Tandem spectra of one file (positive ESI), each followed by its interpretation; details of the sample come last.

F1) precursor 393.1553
(390.668 4%) (371.118 4%) (298.099 3%) (233.117 3%) (232.109 15%) (231.103 76%)[C14H15O3+] (207.063 5%) (176.039 6%) (175.040 100%)[C10H7O3+] (147.042 4%)
-> C20H25O8+; most likely C20H24O8 as [M+H]+. No structure assigned. Elutes at 173 s.
Possible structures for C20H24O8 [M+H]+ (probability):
  CC(C)=CCc1cc2ccc(=O)oc2cc1OC1OC(CO)C(O)C(O)C1O, p=14%
  CC(C)=CCc1c(OC2(O)C(CO)OCC(O)C2O)ccc2ccc(=O)oc12, p=7%
  CC(C)=CCc1ccc2oc(=O)c(OC3OC(CO)C(O)C(O)C3O)cc2c1, p=5%
  CC(C)=CCc1c(OC2OC(CO)C(O)C(O)C2O)ccc2ccc(=O)oc12, p=4%
  something else, p=70%

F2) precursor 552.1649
(552.166 50%)[precursor] (511.193 24%) (477.131 11%)[C22H25N2O8S+ (C2H5NO2 lost)] (423.123 26%)[C19H23N2O7S+] (245.081 11%) (204.074 11%) (203.071 100%)[C12H11O3+] (187.039 9%) (179.049 9%) (175.039 8%)[C10H7O3+]
-> C24H30N3O10S+; most likely C24H29N3O10S as [M+H]+. No structure assigned. Elutes at 156 s.
Possible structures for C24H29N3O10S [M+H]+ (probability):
  CC1(C)Oc2ccc3ccc(=O)oc3c2C(SCC(NC(=O)CCC(N)C(=O)O)C(=O)NCC(=O)O)C1O (in silico), p=16%
  something else, p=84%

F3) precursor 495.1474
(495.149 100%)[precursor] (409.111 26%) (391.102 11%) (369.118 3%)[C17H21O9+] (227.169 3%) (209.154 5%)[C13H21O2+] (207.066 11%)[C11H11O4+] (191.141 3%) (175.041 6%) (127.037 3%)[C4H8NaO3+]
-> C21H28NaO12+; most likely C21H28O12 as [M+Na]+. No structure assigned. Elutes at 153 s.
Possible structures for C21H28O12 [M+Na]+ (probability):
  COc1cc(C=CC(=O)OCC2OC(OC(C)(C)C(=O)O)C(O)C(O)C2O)cc(OC)c1O, p=38%
  something else, p=62%

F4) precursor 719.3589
(719.360 100%)[precursor] (717.323 6%) (717.257 6%) (701.345 11%)[C36H54NaO12+ (H2O lost)] (684.351 5%) (683.342 10%) (540.300 4%) (539.295 5%)[C30H44NaO7+] (353.093 5%) (337.105 4%)
-> Best ion formula, uncertain: C36H56NaO13+. Another ion of the same compound would help confirm this. Elutes at 187 s.

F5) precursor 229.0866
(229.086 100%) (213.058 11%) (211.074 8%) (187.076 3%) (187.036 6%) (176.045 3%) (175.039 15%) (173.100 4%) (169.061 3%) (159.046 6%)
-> The ion is C14H13O3+. Elutes at 177 s.

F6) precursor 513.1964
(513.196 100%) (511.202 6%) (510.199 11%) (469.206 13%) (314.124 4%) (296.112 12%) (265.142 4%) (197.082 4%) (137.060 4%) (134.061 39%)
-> Best ion formula, uncertain: C22H34NaO12+. This scan alone may not settle the call. Elutes at 162 s.

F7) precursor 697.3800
(662.365 30%) (661.361 100%)[C36H53O11+ (2 H2O lost)] (644.352 34%) (643.345 38%)[C36H51O10+ (3 H2O lost)] (482.300 22%) (481.297 49%)[C23H45O10+] (227.144 20%)[C16H19O+] (133.100 41%)[C10H13+] (119.086 24%)[C9H11+] (107.085 19%)[C8H11+]
-> Best ion formula, uncertain: C36H57O13+. This scan alone may not settle the call. Elutes at 188 s.

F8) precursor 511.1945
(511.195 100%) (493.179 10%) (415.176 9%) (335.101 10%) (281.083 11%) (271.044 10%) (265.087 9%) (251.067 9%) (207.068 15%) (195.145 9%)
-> Best ion formula, uncertain: C26H32NaO9+. This scan alone may not settle the call. Elutes at 159 s.

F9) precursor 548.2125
(546.159 23%) (526.995 30%) (247.096 23%)[C14H15O4+] (242.117 100%)[C15H16NO2+] (225.109 28%) (224.105 100%)[C15H14NO+] (219.105 23%) (207.068 31%) (119.052 26%) (105.034 57%)[C7H5O+]
-> Best ion formula, uncertain: C27H34NO11+. This scan alone may not settle the call. Elutes at 187 s.
Possible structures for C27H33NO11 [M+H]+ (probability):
  C=Cc1ccc(C=Nc2ccc(OC3OC(CO)C(OC4OC(CO)C(O)C(O)C4O)C(O)C3O)cc2)cc1, p=12%
  something else, p=88%

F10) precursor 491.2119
(455.197 6%) (249.061 8%)[C9H13O8+] (243.160 29%)[C13H23O4+] (231.052 6%)[C9H11O7+] (226.154 10%) (225.149 100%)[C13H21O3+] (207.139 33%)[C13H19O2+] (179.143 14%)[C12H19O+] (127.041 8%) (105.018 10%)[C3H5O4+]
-> C22H35O12+; most likely C22H34O12 as [M+H]+. No structure assigned. Elutes at 162 s.

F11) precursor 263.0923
(263.091 100%)[precursor] (245.079 12%)[C14H13O4+ (H2O lost)] (204.074 15%) (203.071 89%)[C12H11O3+ (C2H4O2 lost)] (203.042 5%) (191.035 22%)[C10H7O4+ (C4H8O lost)] (189.016 4%) (187.039 8%)[C11H7O3+ (C3H8O2 lost)] (175.041 11%) (159.121 4%)
-> Tentatively Khellactone, CC1(C)Oc2ccc3ccc(=O)oc3c2C(O)C1O or a related isomer (C14H14O5, [M+H]+). This scan alone may not settle the call. Elutes at 165 s.
Possible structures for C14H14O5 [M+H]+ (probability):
  Khellactone, CC1(C)Oc2ccc3ccc(=O)oc3c2C(O)C1O, p=31%
  CC1(C)Oc2cc3oc(=O)ccc3cc2C(O)C1O, p=7%
  something else, p=62%

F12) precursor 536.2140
(534.191 8%) (533.171 7%) (404.172 21%)[C21H26NO7+] (242.119 72%)[C15H16NO2+] (225.110 23%) (224.108 100%)[C15H14NO+] (192.066 59%)[C10H10NO3+] (177.045 7%) (134.060 10%)[C8H8NO+] (105.033 17%)[C7H5O+]
-> Best ion formula, uncertain: C26H34NO11+. Elutes at 159 s.

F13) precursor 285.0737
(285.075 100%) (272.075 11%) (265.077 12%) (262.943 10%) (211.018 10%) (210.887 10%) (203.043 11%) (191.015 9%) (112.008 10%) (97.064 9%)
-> The ion is C14H14NaO5+. Another ion of the same compound would help confirm this. Elutes at 165 s.

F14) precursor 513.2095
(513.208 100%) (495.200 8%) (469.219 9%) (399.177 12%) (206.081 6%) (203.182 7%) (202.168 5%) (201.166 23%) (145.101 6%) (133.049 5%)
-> Best ion formula, uncertain: C26H34NaO9+. This scan alone may not settle the call. Elutes at 183 s.

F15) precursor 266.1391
(266.140 100%)[precursor] (248.127 12%)[C14H18NO3+ (H2O lost)] (220.135 37%)[C13H18NO2+ (CH2O2 lost)] (206.118 33%)[C12H16NO2+ (C2H4O2 lost)] (193.142 10%) (192.140 55%) (163.111 10%)[C11H15O+] (160.115 14%) (148.113 17%)[C10H14N+] (107.086 8%)[C8H11+]
-> The ion is C14H20NO4+. This scan alone may not settle the call. Elutes at 180 s.

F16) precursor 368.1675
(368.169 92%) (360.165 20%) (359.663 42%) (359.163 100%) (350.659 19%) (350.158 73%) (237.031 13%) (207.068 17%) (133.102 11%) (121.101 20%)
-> Losses from the precursor: H2O to 350.158. Fragments with one fitting formula: 133.102 C10H13+, 121.101 C9H13+. Formula: undetermined. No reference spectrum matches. Elutes at 187 s.

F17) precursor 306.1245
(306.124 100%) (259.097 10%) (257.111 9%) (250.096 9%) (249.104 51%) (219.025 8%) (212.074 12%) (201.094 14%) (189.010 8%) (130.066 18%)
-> Best ion formula, uncertain: C18H16N3O2+. This scan alone may not settle the call. Elutes at 156 s.

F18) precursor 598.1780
(598.179 49%)[precursor] (437.129 8%) (436.125 40%)[C20H22NO10+] (431.277 3%) (275.078 11%) (274.072 100%)[C14H12NO5+] (259.046 3%) (207.067 6%)
-> C26H32NO15+; most likely C26H31NO15 as [M+H]+. No structure assigned. Elutes at 162 s.

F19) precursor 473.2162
(473.217 100%)[precursor] (455.205 13%)[C26H31O7+ (H2O lost)] (428.217 8%) (427.210 35%)[C25H31O6+ (CH2O2 lost)] (413.198 14%)[C24H29O6+ (C2H4O2 lost)] (369.205 15%)[C23H29O4+] (367.190 9%)[C23H27O4+] (187.072 10%) (161.060 12%)[C10H9O2+] (95.048 8%)[C6H7O+]
-> Best ion formula, uncertain: C26H33O8+. Elutes at 182 s.
Possible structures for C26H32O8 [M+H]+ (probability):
  CC1(C)OC2CC(=O)OCC23C1CC(O)C1(C)C3CCC2(C)C(c3ccoc3)OC(=O)C3OC321, p=10%
  berkeleyacetal A, COC(=O)C12C(=O)C(C)OC3OC(=O)C(C)(CC4C(C)=C5CC(=O)OC(C)(C)C5=CCC41C)C32, p=6%
  Isoobacunoic acid, CC1(C)OC(CC(=O)O)C2(C)C1CC(=O)C1(C)C2CCC2(C)C(c3ccoc3)OC(=O)C3OC321, p=4%
  something else, p=80%

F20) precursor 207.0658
(207.065 100%)[precursor] (179.071 7%)[C10H11O3+ (CO lost)] (176.045 6%) (175.040 37%) (149.026 3%) (147.044 17%)[C9H7O2+ (C2H4O2 lost)] (145.030 3%) (132.022 4%) (119.050 15%)[C8H7O+ (C3H4O3 lost)] (91.054 6%)[C7H7+]
-> The ion is C11H11O4+. This scan alone may not settle the call. Elutes at 168 s.

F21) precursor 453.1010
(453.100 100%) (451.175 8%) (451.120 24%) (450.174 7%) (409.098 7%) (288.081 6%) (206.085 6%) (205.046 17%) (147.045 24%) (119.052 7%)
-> The ion is C18H22NaO12+. Another ion of the same compound would help confirm this. Elutes at 175 s.

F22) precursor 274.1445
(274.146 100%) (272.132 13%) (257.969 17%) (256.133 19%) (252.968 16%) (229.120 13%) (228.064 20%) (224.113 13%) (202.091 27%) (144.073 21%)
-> Best ion formula, uncertain: C16H20NO3+. This scan alone may not settle the call. Some main peaks are unassigned, so the spectrum may be mixed. Elutes at 178 s.

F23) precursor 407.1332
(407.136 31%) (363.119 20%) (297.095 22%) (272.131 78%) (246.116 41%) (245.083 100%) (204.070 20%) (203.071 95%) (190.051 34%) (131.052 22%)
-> The ion is C20H23O9+. This scan alone may not settle the call. Some main peaks are unassigned, so the spectrum may be mixed. Elutes at 178 s.

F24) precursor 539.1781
(369.119 21%)[C17H21O9+] (246.086 11%) (245.081 55%)[C14H13O4+] (242.117 8%) (227.072 10%) (224.109 15%) (208.073 13%) (207.067 100%)[C11H11O4+] (175.039 45%)[C10H7O3+] (147.043 8%)[C9H7O2+]
-> Best ion formula, uncertain: C25H31O13+. Elutes at 161 s.
Possible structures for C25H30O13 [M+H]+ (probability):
  COc1cc(C=CC(=O)OCC2OC(OC(O)C(O)c3ccc(O)cc3)C(O)C(O)C2O)cc(OC)c1O, p=20%
  something else, p=80%

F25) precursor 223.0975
(223.097 70%)[precursor] (122.031 5%) (121.029 100%)[C7H5O2+]
-> C12H15O4+; most likely C12H14O4 as [M+H]+. No structure assigned. This scan alone may not settle the call. Elutes at 154 s.

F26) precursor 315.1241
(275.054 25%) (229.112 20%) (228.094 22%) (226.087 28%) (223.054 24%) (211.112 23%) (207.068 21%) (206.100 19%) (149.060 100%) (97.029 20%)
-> Best ion formula, uncertain: C18H19O5+. This scan alone may not settle the call. Some main peaks are unassigned, so the spectrum may be mixed. Elutes at 184 s.

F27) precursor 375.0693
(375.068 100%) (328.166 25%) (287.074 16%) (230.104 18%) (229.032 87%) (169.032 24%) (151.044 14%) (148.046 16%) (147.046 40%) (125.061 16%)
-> Best ion formula, uncertain: C16H16NaO9+. This scan alone may not settle the call. Elutes at 177 s.

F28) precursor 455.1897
(455.189 100%)[precursor] (370.152 9%) (370.125 4%) (369.153 39%)[C18H25O8+ (C4H6O2 lost)] (333.139 5%) (250.104 6%) (244.076 4%) (187.076 11%)[C12H11O2+] (149.089 5%) (137.061 5%)
-> Best ion formula, uncertain: C22H31O10+. This scan alone may not settle the call. Elutes at 167 s.

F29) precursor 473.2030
(473.201 27%)[precursor] (456.199 15%) (455.189 72%)[C22H31O10+ (H2O lost)] (231.052 43%) (225.150 42%)[C13H21O3+] (213.042 17%) (207.138 38%)[C13H19O2+] (165.091 17%)[C10H13O2+] (127.039 100%)[C6H7O3+] (85.030 17%)
-> Best ion formula, uncertain: C22H33O11+. Elutes at 163 s.

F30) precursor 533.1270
(533.127 100%)[precursor] (530.199 8%) (489.137 24%)[C22H26NaO11+ (CO2 lost)] (447.131 20%)[C22H23O10+ (CH3NaO3 lost)] (385.131 8%) (285.071 7%) (245.082 5%)[C14H13O4+] (234.112 16%) (207.068 8%) (201.054 6%)[C12H9O3+]
-> Best ion formula, uncertain: C23H26NaO13+. Elutes at 175 s.

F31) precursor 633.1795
(633.181 100%)[precursor] (631.169 6%) (630.670 9%) (630.175 8%) (425.141 6%) (331.104 5%)[C14H19O9+] (330.154 6%) (244.098 5%) (207.066 21%)[C11H11O4+] (147.065 5%)[C6H11O4+]
-> Best ion formula, uncertain: C28H34NaO15+. Elutes at 168 s.
Possible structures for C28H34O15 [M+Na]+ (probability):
  Hesperidin, COc1ccc(C2CC(=O)c3c(O)cc(OC4OC(COC5OC(C)C(O)C(O)C5O)C(O)C(O)C4O)cc3O2)cc1O, p=10%
  something else, p=90%

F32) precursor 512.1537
(512.154 100%)[precursor] (509.219 25%) (468.158 21%) (367.108 15%) (289.059 27%) (269.077 14%)[C14H14NaO4+] (265.098 14%) (264.106 16%) (244.098 47%)[C14H14NO3+] (163.039 15%)[C9H7O3+]
-> C24H27NNaO10+; most likely C24H27NO10 as [M+Na]+. No structure assigned. This scan alone may not settle the call. Elutes at 189 s.

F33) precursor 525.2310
(525.231 100%)[precursor] (523.206 11%) (522.187 8%) (513.226 4%) (485.211 5%) (289.052 38%) (245.077 4%)[C12H14NaO4+] (218.084 5%) (207.065 5%)[C11H11O4+] (200.072 7%)
-> Best ion formula, uncertain: C24H38NaO11+. This scan alone may not settle the call. Elutes at 167 s.

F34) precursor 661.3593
(661.362 100%)[precursor] (659.267 32%) (643.355 42%) (499.306 24%)[C30H43O6+] (482.304 39%) (481.298 49%) (463.286 36%) (161.094 22%) (133.102 44%) (119.086 22%)[C9H11+]
-> Best ion formula, uncertain: C36H53O11+. Elutes at 188 s.

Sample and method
Organism or sample type: Citrus sinensis
Acquired on: maXis 4G
Preparation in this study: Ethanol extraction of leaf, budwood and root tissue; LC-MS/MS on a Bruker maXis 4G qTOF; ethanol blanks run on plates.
Sample metadata: strain: Hamlin scion; genotype: rootstock Swingle; material: Roots; disease rating: 3; setting: orchard grove; extract: ethanol
Data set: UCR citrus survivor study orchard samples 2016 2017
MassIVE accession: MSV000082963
